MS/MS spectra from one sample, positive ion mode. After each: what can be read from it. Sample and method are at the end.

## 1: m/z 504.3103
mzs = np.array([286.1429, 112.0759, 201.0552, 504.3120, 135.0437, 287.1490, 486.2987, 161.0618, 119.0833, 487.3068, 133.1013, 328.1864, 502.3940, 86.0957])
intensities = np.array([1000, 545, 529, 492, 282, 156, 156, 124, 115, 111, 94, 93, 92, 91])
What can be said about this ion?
Neutral losses: H2O to 486.2987. By mass alone: 133.1013 C10H13+, 112.0759 C6H10NO+. It comes off at 8.8 min.

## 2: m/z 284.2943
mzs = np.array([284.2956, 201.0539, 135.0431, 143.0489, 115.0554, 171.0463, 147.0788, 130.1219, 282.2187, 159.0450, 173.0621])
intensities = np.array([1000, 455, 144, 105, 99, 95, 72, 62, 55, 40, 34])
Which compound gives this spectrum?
The ion is C18H38NO+. This scan alone may not settle the call. It comes off at 8.8 min.

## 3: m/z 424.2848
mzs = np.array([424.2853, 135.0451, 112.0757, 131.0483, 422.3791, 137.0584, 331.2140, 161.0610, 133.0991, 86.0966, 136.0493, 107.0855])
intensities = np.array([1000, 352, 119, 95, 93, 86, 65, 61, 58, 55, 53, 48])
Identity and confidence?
By mass alone: 112.0757 C6H10NO+, 107.0855 C8H11+, 86.0966 C5H12N+. Possible markers: 86.0966 (leucine or isoleucine immonium). It comes off at 8.9 min.

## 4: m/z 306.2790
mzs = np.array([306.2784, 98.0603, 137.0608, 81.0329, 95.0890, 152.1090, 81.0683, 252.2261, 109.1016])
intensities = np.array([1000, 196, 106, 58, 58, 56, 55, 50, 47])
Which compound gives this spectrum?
The ion is C20H36NO+. This scan alone may not settle the call. It comes off at 9.0 min.

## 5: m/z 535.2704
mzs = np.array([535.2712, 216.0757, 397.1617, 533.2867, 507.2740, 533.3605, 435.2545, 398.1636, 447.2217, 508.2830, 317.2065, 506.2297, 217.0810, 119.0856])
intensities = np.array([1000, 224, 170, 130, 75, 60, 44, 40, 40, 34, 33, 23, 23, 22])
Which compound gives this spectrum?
Likely siloxane background ion. This scan alone may not settle the call. It comes off at 9.0 min.

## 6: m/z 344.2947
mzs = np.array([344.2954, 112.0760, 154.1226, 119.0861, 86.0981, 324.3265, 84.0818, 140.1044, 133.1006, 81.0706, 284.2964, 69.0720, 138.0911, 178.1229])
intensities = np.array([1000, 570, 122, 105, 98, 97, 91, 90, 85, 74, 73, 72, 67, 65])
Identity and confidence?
Tentatively the lipid FA 18:4 amide of piperidine (C23H37NO, [M+H]+). It comes off at 9.0 min.
Peak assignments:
81.0706 C6H9+
112.0760 C6H10NO+
119.0861 C9H11+
133.1006 C10H13+
138.0911 C8H12NO+
154.1226 C9H16NO+
178.1229 C11H16NO+
344.2954 C23H38NO+ precursor

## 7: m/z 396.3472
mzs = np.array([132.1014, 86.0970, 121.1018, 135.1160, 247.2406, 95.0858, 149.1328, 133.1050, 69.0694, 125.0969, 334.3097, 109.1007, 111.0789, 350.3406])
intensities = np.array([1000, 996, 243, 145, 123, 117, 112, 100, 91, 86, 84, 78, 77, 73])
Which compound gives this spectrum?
Tentatively the lipid FA 18:1 amide of leucine (C24H45NO3, [M+H]+). It comes off at 9.1 min.
Peak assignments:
69.0694 C5H9+
86.0970 C5H12N+
95.0858 C7H11+
109.1007 C8H13+
121.1018 C9H13+
125.0969 C8H13O+
132.1014 C6H14NO2+
135.1160 C10H15+
149.1328 C11H17+
334.3097 C22H40NO+ (loss of C2H6O2)
350.3406 C23H44NO+ (loss of CH2O2)

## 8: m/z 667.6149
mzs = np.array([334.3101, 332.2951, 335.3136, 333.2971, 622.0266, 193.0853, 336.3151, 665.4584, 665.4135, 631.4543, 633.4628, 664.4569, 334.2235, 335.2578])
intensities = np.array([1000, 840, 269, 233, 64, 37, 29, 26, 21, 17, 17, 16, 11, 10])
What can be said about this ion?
Tentatively the lipid FA 18:3 amide of isobutylamine (C22H39NO, [2M+H]+). Another ion of the same compound would help confirm this. It comes off at 9.1 min.
Peak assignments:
332.2951 C22H38NO+
334.3101 C22H40NO+

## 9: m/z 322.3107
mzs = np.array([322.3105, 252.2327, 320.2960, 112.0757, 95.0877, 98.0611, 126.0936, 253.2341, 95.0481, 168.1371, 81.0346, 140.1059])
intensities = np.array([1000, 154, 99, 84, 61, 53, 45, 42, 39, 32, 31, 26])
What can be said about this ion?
Ion C21H40NO+, likely [M+H]+ of C21H39NO; structure open. It comes off at 9.2 min.

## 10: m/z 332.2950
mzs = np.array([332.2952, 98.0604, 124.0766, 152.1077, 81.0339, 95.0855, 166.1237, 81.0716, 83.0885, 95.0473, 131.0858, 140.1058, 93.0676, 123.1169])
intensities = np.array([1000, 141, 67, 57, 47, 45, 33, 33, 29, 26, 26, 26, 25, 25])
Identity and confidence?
Tentatively the lipid FA 18:3 amide of pyrrolidine (C22H37NO, [M+H]+). It comes off at 9.2 min.
Peak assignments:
81.0339 C5H5O+
95.0855 C7H11+
98.0604 C5H8NO+
123.1169 C9H15+
124.0766 C7H10NO+
131.0858 C10H11+
152.1077 C9H14NO+
332.2952 C22H38NO+ precursor

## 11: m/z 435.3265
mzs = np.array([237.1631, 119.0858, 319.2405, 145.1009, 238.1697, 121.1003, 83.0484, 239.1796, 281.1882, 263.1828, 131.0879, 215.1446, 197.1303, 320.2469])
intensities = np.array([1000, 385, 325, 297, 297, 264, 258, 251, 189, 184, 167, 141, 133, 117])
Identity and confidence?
Best ion formula, uncertain: C30H43O2+. It comes off at 9.2 min.
Peak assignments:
83.0484 C5H7O+
119.0858 C9H11+
121.1003 C9H13+
145.1009 C11H13+
237.1631 C18H21+
239.1796 C18H23+

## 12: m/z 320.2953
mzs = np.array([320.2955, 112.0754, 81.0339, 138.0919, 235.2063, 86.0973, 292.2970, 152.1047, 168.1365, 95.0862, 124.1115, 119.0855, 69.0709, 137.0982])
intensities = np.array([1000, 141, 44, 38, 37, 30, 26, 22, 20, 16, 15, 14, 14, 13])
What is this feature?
Ion C21H38NO+, likely [M+H]+ of C21H37NO; structure open. It comes off at 9.3 min.
Peak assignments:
81.0339 C5H5O+
86.0973 C5H12N+
95.0862 C7H11+
112.0754 C6H10NO+
119.0855 C9H11+
124.1115 C8H14N+
138.0919 C8H12NO+
235.2063 C16H27O+ (loss of C5H11N)
320.2955 C21H38NO+ precursor

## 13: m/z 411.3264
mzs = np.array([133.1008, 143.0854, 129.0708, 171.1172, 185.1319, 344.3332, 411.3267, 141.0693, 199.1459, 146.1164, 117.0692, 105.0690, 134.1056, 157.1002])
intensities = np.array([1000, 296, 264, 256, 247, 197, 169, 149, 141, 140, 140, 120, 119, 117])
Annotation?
By mass alone: 171.1172 C13H15+, 143.0854 C11H11+, 141.0693 C11H9+, 133.1008 C10H13+, 117.0692 C9H9+. It comes off at 9.4 min.

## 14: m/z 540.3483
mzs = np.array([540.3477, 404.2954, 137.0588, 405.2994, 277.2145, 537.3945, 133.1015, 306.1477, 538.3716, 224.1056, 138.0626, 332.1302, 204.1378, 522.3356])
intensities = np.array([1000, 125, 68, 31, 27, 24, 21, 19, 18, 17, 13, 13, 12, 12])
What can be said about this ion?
By mass alone: 133.1015 C10H13+. It comes off at 9.4 min.

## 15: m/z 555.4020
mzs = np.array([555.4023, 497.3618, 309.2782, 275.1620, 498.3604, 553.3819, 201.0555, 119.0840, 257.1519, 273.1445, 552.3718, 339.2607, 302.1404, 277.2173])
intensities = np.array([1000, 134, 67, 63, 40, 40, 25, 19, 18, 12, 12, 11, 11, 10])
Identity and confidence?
No annotation. It comes off at 9.4 min.

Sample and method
Source given for the study: food metagenome
Acquired on: maXis
Method: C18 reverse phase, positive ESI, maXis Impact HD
Material: food
Extract: ethanol-water
Data set: GFOP - Food - Plate1-26;28
